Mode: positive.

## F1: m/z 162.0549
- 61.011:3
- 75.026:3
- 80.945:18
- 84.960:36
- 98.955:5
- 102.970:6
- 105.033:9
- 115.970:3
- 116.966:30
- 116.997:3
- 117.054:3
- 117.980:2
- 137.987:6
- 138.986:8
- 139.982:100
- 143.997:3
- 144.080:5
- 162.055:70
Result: Ion formula probably C9H8NO2+. May be an in-source fragment. Much of the strong signal is not assigned to this ion. It comes off at 1.3 min.

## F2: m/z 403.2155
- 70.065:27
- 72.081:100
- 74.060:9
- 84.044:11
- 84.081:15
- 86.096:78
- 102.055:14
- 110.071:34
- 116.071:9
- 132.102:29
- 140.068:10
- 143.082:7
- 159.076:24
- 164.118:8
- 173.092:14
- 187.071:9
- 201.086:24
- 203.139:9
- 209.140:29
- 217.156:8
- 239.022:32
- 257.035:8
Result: Ion C17H31N4O7+, likely [M+H]+ of C17H30N4O7; structure open. This scan alone may not settle the call. It comes off at 1.3 min.

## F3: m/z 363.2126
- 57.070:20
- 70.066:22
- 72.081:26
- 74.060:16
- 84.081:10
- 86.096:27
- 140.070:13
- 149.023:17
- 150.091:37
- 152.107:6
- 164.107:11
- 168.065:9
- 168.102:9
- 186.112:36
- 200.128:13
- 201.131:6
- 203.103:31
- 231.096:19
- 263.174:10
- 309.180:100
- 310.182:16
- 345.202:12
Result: Losses from the precursor: H2O to 345.202, 3 H2O to 309.180. Ion C16H31N2O7+, likely [M+H]+ of C16H30N2O7; structure open. It comes off at 1.3 min.

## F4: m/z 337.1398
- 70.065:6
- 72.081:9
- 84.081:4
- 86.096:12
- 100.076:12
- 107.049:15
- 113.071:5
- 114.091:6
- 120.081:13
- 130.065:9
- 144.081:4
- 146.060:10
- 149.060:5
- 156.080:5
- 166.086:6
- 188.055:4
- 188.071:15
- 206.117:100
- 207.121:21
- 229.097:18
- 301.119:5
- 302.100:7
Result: Ion formula probably C16H21N2O6+. This scan alone may not settle the call. It comes off at 1.3 min.

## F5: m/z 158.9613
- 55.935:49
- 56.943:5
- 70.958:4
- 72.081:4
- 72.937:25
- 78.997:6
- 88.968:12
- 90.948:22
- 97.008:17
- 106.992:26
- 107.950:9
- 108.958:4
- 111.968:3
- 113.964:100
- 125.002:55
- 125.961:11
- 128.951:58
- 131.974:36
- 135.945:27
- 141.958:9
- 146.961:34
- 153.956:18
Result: Likely inorganic or metal-containing ion. It comes off at 1.3 min.

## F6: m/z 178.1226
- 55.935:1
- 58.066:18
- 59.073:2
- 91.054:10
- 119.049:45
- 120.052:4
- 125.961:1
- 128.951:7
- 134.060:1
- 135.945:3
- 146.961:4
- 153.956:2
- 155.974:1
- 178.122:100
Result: Losses from the precursor: C3H9N to 119.049. [M]+ of C11H16NO, probably trimethyl(phenacyl)azanium, C[N+](C)(C)CC(=O)c1ccccc1. It comes off at 1.4 min.
Possible structures for C11H16NO [M]+ (probability): 0.76 trimethyl(phenacyl)azanium, C[N+](C)(C)CC(=O)c1ccccc1; 0.24 other

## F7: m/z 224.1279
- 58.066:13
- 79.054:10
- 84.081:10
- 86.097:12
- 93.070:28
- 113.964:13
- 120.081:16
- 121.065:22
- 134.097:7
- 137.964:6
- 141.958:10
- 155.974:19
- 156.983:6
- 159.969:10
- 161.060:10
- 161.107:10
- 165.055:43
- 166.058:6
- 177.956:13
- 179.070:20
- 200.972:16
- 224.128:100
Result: Losses from the precursor: C2H7N to 179.070, C3H9N to 165.055. Ion formula probably C12H18NO3+. It comes off at 1.4 min.

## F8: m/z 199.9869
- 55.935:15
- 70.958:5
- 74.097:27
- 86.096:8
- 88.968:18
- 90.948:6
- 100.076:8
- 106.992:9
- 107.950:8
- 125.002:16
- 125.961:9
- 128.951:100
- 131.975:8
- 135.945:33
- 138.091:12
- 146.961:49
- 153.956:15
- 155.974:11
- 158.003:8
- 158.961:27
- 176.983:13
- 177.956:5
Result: Likely inorganic or metal-containing ion. It comes off at 1.4 min.

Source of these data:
Organism or sample type: Mus musculus
Instrument: Q Exactive
Preparation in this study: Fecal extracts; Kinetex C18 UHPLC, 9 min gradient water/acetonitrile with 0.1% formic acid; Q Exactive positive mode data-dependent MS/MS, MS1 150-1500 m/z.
Strain: C57BL/6N
Material: feces
Method: C18 UHPLC, Q Exactive, positive mode
Project: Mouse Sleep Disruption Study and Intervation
